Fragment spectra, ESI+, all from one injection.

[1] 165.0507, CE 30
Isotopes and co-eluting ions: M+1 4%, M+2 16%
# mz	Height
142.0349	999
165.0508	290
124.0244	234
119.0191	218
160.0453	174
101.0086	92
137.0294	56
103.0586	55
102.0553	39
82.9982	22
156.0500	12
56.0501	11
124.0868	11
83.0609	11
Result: Reads as magnesium adduct ion (MgC6H9N2O2+). Elutes at 17.7 min.

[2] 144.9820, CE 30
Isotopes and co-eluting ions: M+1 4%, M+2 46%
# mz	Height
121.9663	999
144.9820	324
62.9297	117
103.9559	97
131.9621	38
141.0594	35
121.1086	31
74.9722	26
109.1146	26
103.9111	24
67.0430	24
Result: Reads as inorganic or metal-containing ion. Elutes at 17.1 min.

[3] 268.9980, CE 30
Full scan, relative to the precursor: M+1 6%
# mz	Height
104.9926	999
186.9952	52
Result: Reads as salt cluster ion (C6H9O6Na4+). Elutes at 17.8 min.

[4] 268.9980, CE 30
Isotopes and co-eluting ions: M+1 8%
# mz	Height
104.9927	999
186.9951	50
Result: Reads as salt cluster ion (C6H9O6Na4+). Elutes at 17.6 min.

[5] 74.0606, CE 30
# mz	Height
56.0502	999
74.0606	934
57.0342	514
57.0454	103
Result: Ion formula probably C3H8NO+. The spectrum may be mixed. Elutes at 17.9 min.
Ranked candidates for C3H7NO [M+H]+: 2-aminoprop-2-en-1-ol, C=C(N)CO: 0.09; N-Methylacetamide, CNC(C)=O: 0.08; Propanamide, CCC(N)=O: 0.07; Aminoacetone, CC(=O)CN: 0.06; 3-aminoprop-2-en-1-ol, NC=CCO: 0.06; something else: 0.64
Peak formulas, by exact mass: 74.0606: C3H8NO+ (precursor); 57.0342: C3H5O+; 56.0502: C3H6N+

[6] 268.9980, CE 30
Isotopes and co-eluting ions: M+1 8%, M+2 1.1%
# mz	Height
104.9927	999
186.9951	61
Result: Reads as salt cluster ion (C6H9O6Na4+). Elutes at 17.2 min.

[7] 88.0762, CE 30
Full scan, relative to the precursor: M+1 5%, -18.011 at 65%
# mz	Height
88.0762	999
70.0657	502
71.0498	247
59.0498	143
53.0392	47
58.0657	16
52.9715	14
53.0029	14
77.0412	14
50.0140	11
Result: Ion C4H10NO+, likely [M+H]+ of C4H9NO; structure open. Elutes at 17.4 min.
Ranked candidates for C4H9NO [M+H]+: 3-aminobut-3-en-2-ol, C=C(N)C(C)O: 0.12; 1-aminobut-3-en-1-ol, C=CCC(N)O: 0.04; 2-methylazetidin-2-ol, CC1(O)CCN1: 0.04; something else: 0.80
Peak formulas, by exact mass: 88.0762: C4H10NO+ (precursor); 71.0498: C4H7O+; 70.0657: C4H8N+; 59.0498: C3H7O+; 53.0392: C4H5+

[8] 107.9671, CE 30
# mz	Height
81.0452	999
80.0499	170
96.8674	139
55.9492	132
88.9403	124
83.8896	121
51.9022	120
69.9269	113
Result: Reads as inorganic or metal-containing ion. Elutes at 17.0 min.

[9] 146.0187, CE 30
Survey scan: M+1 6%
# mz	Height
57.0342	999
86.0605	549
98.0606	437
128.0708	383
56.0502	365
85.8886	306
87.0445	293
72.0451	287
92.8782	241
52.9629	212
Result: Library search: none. Formula: undetermined. Elutes at 17.9 min.

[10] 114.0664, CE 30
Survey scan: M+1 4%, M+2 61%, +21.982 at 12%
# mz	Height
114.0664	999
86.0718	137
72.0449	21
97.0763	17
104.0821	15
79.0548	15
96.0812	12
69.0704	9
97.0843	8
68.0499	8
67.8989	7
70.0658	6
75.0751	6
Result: [M+H]+ of C4H7N3O; a weak lead is Creatinine, CN1CC(=O)NC1=N or something close to it. Likely class: Carboxylic acids and derivatives. Elutes at 17.9 min.
Ranked candidates: Creatinine, CN1CC(=O)NC1=N as [M+H]+: 0.38; Creatine, CN(CC(=O)O)C(=N)N as [M+H-H2O]+: 0.07; something else: 0.55
Peak formulas, by exact mass: 114.0664: C4H8N3O+ (precursor); 86.0718: C3H8N3+; 72.0449: C3H6NO+

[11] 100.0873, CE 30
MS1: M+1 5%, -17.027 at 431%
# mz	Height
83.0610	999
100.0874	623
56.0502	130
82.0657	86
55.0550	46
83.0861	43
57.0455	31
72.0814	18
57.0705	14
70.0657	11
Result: Ion C4H10N3+, likely [M+H]+ of C4H9N3; structure open. Elutes at 17.3 min.
Peak formulas, by exact mass: 100.0874: C4H10N3+ (precursor); 83.0610: C4H7N2+; 56.0502: C3H6N+

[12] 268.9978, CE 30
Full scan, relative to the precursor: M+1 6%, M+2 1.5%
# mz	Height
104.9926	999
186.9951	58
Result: Reads as salt cluster ion (C6H9O6Na4+). Elutes at 17.5 min.

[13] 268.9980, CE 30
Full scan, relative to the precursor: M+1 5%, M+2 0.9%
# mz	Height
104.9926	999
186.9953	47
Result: Reads as salt cluster ion (C6H9O6Na4+). Elutes at 17.7 min.

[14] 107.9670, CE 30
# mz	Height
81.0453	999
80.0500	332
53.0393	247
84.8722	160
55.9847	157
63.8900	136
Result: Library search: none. Formula: undetermined. Elutes at 17.4 min.

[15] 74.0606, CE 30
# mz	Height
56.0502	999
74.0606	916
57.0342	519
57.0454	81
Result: Ion formula probably C3H8NO+. The spectrum may be mixed. Elutes at 17.6 min.
Ranked candidates for C3H7NO [M+H]+: 2-aminoprop-2-en-1-ol, C=C(N)CO: 0.09; N-Methylacetamide, CNC(C)=O: 0.08; Propanamide, CCC(N)=O: 0.07; Aminoacetone, CC(=O)CN: 0.06; 3-aminoprop-2-en-1-ol, NC=CCO: 0.06; something else: 0.64
Peak formulas, by exact mass: 74.0606: C3H8NO+ (precursor); 57.0342: C3H5O+; 56.0502: C3H6N+

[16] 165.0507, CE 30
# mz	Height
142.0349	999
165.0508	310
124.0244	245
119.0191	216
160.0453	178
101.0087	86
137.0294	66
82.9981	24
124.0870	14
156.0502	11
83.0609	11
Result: Reads as magnesium adduct ion (MgC6H9N2O2+). Elutes at 17.3 min.

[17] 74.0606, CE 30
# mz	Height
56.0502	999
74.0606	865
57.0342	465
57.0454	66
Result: Ion formula probably C3H8NO+. The spectrum may be mixed. Elutes at 17.8 min.
Ranked candidates for C3H7NO [M+H]+: 2-aminoprop-2-en-1-ol, C=C(N)CO: 0.09; N-Methylacetamide, CNC(C)=O: 0.08; Propanamide, CCC(N)=O: 0.07; Aminoacetone, CC(=O)CN: 0.06; 3-aminoprop-2-en-1-ol, NC=CCO: 0.06; something else: 0.64
Peak formulas, by exact mass: 74.0606: C3H8NO+ (precursor); 57.0342: C3H5O+; 56.0502: C3H6N+

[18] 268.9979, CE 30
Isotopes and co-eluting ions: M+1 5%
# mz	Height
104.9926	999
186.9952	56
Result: Reads as salt cluster ion (C6H9O6Na4+). Elutes at 17.5 min.

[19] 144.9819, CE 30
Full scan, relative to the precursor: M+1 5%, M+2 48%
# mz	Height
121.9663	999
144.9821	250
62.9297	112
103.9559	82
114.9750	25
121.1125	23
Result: Reads as inorganic or metal-containing ion. Elutes at 17.6 min.

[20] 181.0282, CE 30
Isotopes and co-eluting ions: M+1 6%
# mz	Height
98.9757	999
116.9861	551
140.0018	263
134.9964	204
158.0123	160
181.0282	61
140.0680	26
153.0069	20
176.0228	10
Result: Reads as calcium adduct ion (CaC6H9N2O2+). Elutes at 17.6 min.

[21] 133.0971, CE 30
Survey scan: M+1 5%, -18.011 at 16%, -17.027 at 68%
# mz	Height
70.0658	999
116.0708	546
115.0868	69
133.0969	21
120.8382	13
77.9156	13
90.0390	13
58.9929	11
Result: Likely Ornithine, NCCCC(N)C(=O)O (C5H12N2O2, [M+H]+). Likely class: Carboxylic acids and derivatives. Elutes at 17.3 min.
Ranked candidates for C5H12N2O2 [M+H]+: Ornithine, NCCCC(N)C(=O)O: 0.83; something else: 0.17
Peak formulas, by exact mass: 133.0969: C5H13N2O2+ (precursor); 116.0708: C5H10NO2+; 115.0868: C5H11N2O+; 70.0658: C4H8N+

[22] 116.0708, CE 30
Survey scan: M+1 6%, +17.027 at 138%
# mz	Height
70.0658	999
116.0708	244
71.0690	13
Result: C5H9NO2, seen as [M+H]+; assigned to Proline, O=C(O)C1CCCN1. Elutes at 17.5 min.
Ranked candidates for C5H9NO2 [M+H]+: Proline, O=C(O)C1CCCN1: 0.92; something else: 0.08
Peak formulas, by exact mass: 116.0708: C5H10NO2+ (precursor); 70.0658: C4H8N+ pyrrolinium (proline/pyrrolidine immonium)

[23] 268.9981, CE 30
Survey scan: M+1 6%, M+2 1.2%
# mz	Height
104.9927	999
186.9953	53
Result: Reads as salt cluster ion (C6H9O6Na4+). Elutes at 17.8 min.

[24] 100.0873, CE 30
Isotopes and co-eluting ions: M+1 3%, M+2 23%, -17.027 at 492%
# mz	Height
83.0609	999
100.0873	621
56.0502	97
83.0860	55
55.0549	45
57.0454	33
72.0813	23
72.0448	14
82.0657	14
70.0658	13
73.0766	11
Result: Ion C4H10N3+, likely [M+H]+ of C4H9N3; structure open. Elutes at 17.9 min.
Peak formulas, by exact mass: 100.0873: C4H10N3+ (precursor); 83.0609: C4H7N2+; 56.0502: C3H6N+

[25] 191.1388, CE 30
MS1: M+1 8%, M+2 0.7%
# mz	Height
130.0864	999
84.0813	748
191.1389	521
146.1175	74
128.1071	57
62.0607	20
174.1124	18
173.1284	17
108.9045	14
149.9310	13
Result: Likely 2-amino-6-(2-hydroxyethylamino)hexanoic acid, NC(CCCCNCCO)C(=O)O (C8H18N2O3, [M+H]+). Likely class: Carboxylic acids and derivatives. Elutes at 17.2 min.
Ranked candidates for C8H18N2O3 [M+H]+: 2-amino-6-(2-hydroxyethylamino)hexanoic acid, NC(CCCCNCCO)C(=O)O: 0.74; something else: 0.26
Peak formulas, by exact mass: 191.1389: C8H19N2O3+ (precursor); 146.1175: C7H16NO2+; 130.0864: C6H12NO2+ (*CCCCC(N)C(=O)O); 128.1071: C7H14NO+; 84.0813: C5H10N+

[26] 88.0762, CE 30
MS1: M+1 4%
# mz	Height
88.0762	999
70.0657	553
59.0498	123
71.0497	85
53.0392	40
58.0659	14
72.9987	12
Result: Ion C4H10NO+, likely [M+H]+ of C4H9NO; structure open. Elutes at 18.0 min.
Ranked candidates for C4H9NO [M+H]+: 3-aminobut-3-en-2-ol, C=C(N)C(C)O: 0.12; 1-aminobut-3-en-1-ol, C=CCC(N)O: 0.04; 2-methylazetidin-2-ol, CC1(O)CCN1: 0.04; something else: 0.80
Peak formulas, by exact mass: 88.0762: C4H10NO+ (precursor); 71.0497: C4H7O+; 70.0657: C4H8N+; 59.0498: C3H7O+; 53.0392: C4H5+

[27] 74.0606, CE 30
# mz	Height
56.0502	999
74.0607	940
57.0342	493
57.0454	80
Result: Ion formula probably C3H8NO+. The spectrum may be mixed. Elutes at 17.0 min.
Ranked candidates for C3H7NO [M+H]+: 2-aminoprop-2-en-1-ol, C=C(N)CO: 0.09; N-Methylacetamide, CNC(C)=O: 0.08; Propanamide, CCC(N)=O: 0.07; Aminoacetone, CC(=O)CN: 0.06; 3-aminoprop-2-en-1-ol, NC=CCO: 0.06; something else: 0.64
Peak formulas, by exact mass: 74.0607: C3H8NO+ (precursor); 57.0342: C3H5O+; 56.0502: C3H6N+

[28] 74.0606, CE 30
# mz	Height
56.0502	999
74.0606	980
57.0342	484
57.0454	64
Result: Ion formula probably C3H8NO+. The spectrum may be mixed. Elutes at 17.5 min.
Ranked candidates for C3H7NO [M+H]+: 2-aminoprop-2-en-1-ol, C=C(N)CO: 0.09; N-Methylacetamide, CNC(C)=O: 0.08; Propanamide, CCC(N)=O: 0.07; Aminoacetone, CC(=O)CN: 0.06; 3-aminoprop-2-en-1-ol, NC=CCO: 0.06; something else: 0.64
Peak formulas, by exact mass: 74.0606: C3H8NO+ (precursor); 57.0342: C3H5O+; 56.0502: C3H6N+

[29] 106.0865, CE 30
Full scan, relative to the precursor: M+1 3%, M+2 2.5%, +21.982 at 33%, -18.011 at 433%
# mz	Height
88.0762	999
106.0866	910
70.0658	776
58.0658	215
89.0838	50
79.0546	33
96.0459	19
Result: [M+H]+ of C4H11NO2; best candidate, uncertain: Diethanolamine, OCCNCCO. Elutes at 17.6 min.
Ranked candidates for C4H11NO2 [M+H]+: Diethanolamine, OCCNCCO: 0.62; something else: 0.38
Peak formulas, by exact mass: 106.0866: C4H12NO2+ (precursor); 88.0762: C4H10NO+; 70.0658: C4H8N+; 58.0658: C3H8N+

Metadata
Organism: Mus musculus
Mass spectrometer: Thermo Q Exactive HF-X Orbitrap
Sample metadata: treatment: fed (control); method: HILIC positive mode; extract: acetonitrile/methanol/water 4/4/2; material: Liver; genotype: wild type; chromatography: HILIC; Merck ZIC-HILIC (2.1x100 mm, 3.5 μm)
Data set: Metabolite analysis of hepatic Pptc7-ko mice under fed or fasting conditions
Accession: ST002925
